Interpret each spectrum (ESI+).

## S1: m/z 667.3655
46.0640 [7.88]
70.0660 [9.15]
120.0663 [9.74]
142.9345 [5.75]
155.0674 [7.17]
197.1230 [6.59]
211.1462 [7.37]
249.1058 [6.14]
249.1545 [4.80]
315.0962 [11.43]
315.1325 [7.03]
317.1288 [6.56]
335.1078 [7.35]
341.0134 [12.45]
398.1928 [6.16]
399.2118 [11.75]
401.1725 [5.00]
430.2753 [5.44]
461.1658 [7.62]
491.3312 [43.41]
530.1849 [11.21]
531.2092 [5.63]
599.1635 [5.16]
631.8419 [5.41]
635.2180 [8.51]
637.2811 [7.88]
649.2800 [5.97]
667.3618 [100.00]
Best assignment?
Mass differences fit C6H8O6 to 491.3312. Fragments with one fitting formula: 70.0660 C4H8N+, 46.0640 C2H8N+.

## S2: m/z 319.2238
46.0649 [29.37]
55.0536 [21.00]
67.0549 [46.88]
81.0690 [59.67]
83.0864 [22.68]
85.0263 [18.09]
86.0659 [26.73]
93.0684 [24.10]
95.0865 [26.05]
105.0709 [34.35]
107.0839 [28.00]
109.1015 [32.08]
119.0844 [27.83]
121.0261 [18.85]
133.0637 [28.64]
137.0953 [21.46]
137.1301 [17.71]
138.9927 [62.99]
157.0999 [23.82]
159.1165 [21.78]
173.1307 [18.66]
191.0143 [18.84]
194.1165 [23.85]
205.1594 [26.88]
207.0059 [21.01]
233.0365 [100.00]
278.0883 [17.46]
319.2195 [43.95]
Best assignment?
Fragments with one fitting formula: 109.1015 C8H13+, 105.0709 C8H9+, 95.0865 C7H11+, 83.0864 C6H11+, 67.0549 C5H7+, 55.0536 C4H7+, 46.0649 C2H8N+.

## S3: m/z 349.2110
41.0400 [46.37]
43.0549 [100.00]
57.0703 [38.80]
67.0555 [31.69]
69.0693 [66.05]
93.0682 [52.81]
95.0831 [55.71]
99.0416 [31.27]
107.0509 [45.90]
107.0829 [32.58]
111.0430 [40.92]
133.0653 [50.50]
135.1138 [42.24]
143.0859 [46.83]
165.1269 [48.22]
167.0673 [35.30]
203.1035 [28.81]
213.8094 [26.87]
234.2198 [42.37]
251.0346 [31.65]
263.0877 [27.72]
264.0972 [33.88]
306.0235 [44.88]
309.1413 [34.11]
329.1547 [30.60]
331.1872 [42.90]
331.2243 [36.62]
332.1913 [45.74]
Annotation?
Fragments with one fitting formula: 143.0859 C11H11+, 69.0693 C5H9+, 57.0703 C4H9+, 43.0549 C3H7+.

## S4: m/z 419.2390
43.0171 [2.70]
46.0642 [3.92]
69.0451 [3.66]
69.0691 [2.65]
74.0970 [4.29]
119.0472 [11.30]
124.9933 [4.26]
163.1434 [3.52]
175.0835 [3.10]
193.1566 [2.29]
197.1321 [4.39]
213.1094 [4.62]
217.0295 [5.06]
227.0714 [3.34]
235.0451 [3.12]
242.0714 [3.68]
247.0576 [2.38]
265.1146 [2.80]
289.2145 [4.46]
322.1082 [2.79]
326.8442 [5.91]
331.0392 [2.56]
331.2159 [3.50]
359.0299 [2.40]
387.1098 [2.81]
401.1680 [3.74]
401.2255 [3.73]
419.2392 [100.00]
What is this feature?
Mass differences fit H2O to 401.2255. Fragments with one fitting formula: 163.1434 C7H19N2O2+, 74.0970 C4H12N+, 69.0691 C5H9+, 69.0451 C3H5N2+, 46.0642 C2H8N+, 43.0171 C2H3O+.

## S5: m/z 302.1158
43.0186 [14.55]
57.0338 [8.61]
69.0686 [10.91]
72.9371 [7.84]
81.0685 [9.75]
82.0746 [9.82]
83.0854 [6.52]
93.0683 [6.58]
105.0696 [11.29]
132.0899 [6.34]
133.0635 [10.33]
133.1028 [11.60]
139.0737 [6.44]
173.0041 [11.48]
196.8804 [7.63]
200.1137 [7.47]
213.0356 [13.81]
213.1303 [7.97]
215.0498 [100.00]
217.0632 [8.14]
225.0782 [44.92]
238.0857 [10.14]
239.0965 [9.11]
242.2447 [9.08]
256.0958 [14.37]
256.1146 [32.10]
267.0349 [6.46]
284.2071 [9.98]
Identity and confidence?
Fragments with one fitting formula: 105.0696 C8H9+, 83.0854 C6H11+, 69.0686 C5H9+, 57.0338 C3H5O+, 43.0186 C2H3O+.

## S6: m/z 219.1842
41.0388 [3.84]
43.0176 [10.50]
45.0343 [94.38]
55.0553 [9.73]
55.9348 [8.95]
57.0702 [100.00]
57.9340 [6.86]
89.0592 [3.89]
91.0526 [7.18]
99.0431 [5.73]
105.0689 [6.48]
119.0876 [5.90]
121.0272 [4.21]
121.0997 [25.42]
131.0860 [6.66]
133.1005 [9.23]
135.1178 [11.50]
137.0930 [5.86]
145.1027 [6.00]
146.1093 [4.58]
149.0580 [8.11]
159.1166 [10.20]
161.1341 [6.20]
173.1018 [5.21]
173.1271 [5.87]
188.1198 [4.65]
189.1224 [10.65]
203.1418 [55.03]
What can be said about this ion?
Fragments with one fitting formula: 159.1166 C12H15+, 133.1005 C10H13+, 131.0860 C10H11+, 57.0702 C4H9+, 55.0553 C4H7+.

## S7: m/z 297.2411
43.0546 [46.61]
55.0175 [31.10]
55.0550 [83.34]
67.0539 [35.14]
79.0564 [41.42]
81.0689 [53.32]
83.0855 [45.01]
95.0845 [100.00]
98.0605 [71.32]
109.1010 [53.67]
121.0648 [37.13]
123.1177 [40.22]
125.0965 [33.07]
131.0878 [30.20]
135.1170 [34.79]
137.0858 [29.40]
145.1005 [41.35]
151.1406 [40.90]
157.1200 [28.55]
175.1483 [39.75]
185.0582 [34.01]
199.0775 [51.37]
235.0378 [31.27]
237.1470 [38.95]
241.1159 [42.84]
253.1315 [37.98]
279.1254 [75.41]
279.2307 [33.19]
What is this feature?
Tentative composition C18H33O3+. Much of the strong signal is not assigned to this ion.

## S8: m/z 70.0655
43.0542 [16.77] [C3H7+]
54.0336 [8.95] [C3H4N+]
70.0662 [100.00] [C4H8N+ (precursor)]
What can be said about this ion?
Ion formula C4H8N+; adduct and structure open. (p = 0.99).
Ranked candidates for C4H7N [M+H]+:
  Butyronitrile, CCCC#N 0.15
  1-Pyrroline, C1=NCCC1 0.08
  Isobutyronitrile, CC(C)C#N 0.08
  4-methyl-2-azabicyclo[1.1.0]butane, CC1C2NC12 0.06
  none of these 0.63

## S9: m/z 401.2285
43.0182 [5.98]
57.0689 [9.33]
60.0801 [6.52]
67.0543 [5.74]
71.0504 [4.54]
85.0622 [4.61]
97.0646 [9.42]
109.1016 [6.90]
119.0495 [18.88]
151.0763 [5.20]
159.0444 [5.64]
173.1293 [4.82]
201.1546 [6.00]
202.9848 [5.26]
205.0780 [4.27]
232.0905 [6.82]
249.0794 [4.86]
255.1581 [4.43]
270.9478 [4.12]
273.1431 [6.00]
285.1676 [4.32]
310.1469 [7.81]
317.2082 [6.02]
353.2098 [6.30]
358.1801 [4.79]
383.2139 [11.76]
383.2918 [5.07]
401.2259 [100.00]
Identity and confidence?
Fragments with one fitting formula: 151.0763 C9H11O2+, 109.1016 C8H13+, 67.0543 C5H7+, 60.0801 C3H10N+, 57.0689 C4H9+, 43.0182 C2H3O+.

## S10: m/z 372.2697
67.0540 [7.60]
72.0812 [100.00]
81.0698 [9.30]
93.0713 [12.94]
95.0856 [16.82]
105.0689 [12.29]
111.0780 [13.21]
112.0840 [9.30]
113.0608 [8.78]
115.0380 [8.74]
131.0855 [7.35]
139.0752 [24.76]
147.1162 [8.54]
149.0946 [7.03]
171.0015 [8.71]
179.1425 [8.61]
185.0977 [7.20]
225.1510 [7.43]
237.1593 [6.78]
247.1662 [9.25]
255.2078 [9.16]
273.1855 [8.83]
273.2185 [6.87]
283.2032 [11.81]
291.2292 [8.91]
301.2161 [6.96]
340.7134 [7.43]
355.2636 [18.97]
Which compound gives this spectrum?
Fragments with one fitting formula: 147.1162 C11H15+, 131.0855 C10H11+, 95.0856 C7H11+, 81.0698 C6H9+, 72.0812 C4H10N+, 67.0540 C5H7+.

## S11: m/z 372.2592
43.0190 [14.10]
55.0182 [5.84] [C3H3O+]
58.9598 [6.30]
67.0537 [9.94] [C5H7+]
72.0809 [100.00]
79.0548 [6.14] [C6H7+]
83.0843 [8.25] [C6H11+]
93.0688 [18.59] [C7H9+]
95.0857 [12.13] [C7H11+]
111.0809 [7.39] [C7H11O+]
119.0831 [8.84]
121.0999 [10.83] [C9H13+]
123.0774 [7.40]
129.0681 [11.59]
131.0850 [6.38] [C10H11+]
133.0998 [12.37] [C10H13+]
139.0735 [13.53]
147.1150 [8.43]
149.1319 [8.89] [C11H17+]
151.0732 [9.28]
159.1188 [9.84]
161.1286 [9.49]
173.1325 [7.60] [C13H17+]
193.1568 [9.75]
225.1437 [10.38]
258.1572 [6.65]
259.2051 [6.94]
355.2599 [20.61]
Annotation?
Tentative composition C16H38NO8+. This spectrum alone may not be enough to confirm it. (p = 0.68).

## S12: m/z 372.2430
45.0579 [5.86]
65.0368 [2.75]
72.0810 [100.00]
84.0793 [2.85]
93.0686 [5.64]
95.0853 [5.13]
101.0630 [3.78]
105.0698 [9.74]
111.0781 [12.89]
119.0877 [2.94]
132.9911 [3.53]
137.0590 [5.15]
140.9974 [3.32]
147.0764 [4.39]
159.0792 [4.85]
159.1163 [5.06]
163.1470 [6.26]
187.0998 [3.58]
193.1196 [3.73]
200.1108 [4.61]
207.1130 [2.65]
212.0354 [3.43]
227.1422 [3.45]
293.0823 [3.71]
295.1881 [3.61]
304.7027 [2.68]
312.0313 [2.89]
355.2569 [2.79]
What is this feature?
Fragments with one fitting formula: 159.1163 C12H15+, 105.0698 C8H9+, 95.0853 C7H11+, 72.0810 C4H10N+.

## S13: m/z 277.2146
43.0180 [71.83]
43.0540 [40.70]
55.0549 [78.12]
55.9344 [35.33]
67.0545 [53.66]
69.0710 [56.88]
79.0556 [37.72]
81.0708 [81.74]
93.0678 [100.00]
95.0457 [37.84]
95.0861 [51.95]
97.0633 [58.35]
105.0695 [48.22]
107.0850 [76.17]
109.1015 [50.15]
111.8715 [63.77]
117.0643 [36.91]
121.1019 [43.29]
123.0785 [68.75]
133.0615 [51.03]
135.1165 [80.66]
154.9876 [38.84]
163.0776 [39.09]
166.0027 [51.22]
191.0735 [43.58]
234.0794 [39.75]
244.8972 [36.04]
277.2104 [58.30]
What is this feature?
Fragments with one fitting formula: 135.1165 C10H15+, 109.1015 C8H13+, 107.0850 C8H11+, 105.0695 C8H9+, 95.0861 C7H11+, 81.0708 C6H9+, 69.0710 C5H9+, 67.0545 C5H7+, 55.0549 C4H7+, 43.0540 C3H7+, 43.0180 C2H3O+.

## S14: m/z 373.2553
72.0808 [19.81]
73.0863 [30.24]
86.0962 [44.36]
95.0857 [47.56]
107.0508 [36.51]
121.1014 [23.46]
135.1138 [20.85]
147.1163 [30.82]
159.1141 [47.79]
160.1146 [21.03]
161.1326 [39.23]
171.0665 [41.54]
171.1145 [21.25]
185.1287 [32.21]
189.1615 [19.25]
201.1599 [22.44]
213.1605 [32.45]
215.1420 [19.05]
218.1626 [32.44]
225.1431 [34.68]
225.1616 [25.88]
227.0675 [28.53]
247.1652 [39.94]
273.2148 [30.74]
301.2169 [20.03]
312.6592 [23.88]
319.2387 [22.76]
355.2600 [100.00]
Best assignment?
Fragments with one fitting formula: 161.1326 C12H17+, 147.1163 C11H15+, 121.1014 C9H13+, 95.0857 C7H11+, 86.0962 C5H12N+, 72.0808 C4H10N+.

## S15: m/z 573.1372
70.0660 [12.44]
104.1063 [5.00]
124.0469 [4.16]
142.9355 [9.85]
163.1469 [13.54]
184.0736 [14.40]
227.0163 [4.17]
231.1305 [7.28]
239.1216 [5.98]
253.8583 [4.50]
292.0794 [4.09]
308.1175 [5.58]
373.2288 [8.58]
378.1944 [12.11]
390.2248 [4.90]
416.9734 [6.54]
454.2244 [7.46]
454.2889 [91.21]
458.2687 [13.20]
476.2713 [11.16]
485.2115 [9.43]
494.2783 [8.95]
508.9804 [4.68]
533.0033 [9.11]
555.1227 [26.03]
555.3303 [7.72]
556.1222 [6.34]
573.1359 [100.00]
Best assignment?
Mass differences fit H2O to 555.1227. Fragments with one fitting formula: 104.1063 C5H14NO+, 70.0660 C4H8N+.

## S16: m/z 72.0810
42.0337 [45.23] [C2H4N+]
44.0504 [100.00] [C2H6N+]
55.0541 [3.49]
55.9350 [85.08]
55.9577 [34.95]
56.0510 [2.86]
57.0570 [48.37]
70.0638 [23.57]
72.0807 [34.44] [C4H10N+ (precursor)]
What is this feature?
Tentative composition C4H10N+. (p = 0.59).

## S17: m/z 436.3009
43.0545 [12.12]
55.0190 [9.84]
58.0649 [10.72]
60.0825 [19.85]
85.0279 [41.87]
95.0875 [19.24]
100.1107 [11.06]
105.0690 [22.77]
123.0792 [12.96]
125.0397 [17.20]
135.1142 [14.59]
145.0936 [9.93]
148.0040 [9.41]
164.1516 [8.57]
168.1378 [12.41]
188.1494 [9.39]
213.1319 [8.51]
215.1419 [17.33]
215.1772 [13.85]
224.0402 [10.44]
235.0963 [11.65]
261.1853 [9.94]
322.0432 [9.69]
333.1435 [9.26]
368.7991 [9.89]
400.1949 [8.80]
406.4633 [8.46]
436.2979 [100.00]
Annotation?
Fragments with one fitting formula: 85.0279 C4H5O2+, 58.0649 C3H8N+, 55.0190 C3H3O+, 43.0545 C3H7+.

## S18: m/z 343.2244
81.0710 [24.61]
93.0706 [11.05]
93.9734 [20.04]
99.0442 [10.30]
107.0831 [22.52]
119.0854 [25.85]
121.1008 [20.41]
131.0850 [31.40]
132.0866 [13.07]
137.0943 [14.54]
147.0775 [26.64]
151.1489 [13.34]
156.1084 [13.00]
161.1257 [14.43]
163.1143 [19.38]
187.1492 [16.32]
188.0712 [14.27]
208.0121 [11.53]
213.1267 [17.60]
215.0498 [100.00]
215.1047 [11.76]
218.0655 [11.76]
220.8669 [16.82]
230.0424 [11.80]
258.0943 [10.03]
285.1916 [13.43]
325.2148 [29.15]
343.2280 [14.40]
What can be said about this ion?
Mass differences fit H2O to 325.2148. Fragments with one fitting formula: 151.1489 C11H19+, 131.0850 C10H11+, 121.1008 C9H13+, 119.0854 C9H11+, 93.0706 C7H9+, 81.0710 C6H9+.

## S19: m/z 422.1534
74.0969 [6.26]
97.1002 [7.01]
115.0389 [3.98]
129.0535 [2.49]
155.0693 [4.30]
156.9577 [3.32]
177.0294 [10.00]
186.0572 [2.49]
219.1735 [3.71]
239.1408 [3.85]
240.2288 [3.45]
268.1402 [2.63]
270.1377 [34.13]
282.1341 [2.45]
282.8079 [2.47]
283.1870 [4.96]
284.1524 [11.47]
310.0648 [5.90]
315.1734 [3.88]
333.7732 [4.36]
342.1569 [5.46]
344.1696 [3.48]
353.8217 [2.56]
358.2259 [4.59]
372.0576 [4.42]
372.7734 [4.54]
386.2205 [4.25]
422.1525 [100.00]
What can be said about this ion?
Fragments with one fitting formula: 115.0389 C5H7O3+, 97.1002 C7H13+, 74.0969 C4H12N+.

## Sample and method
Source: Homo sapiens
Instrument: 6545 Q-TOF LC/MS
Project: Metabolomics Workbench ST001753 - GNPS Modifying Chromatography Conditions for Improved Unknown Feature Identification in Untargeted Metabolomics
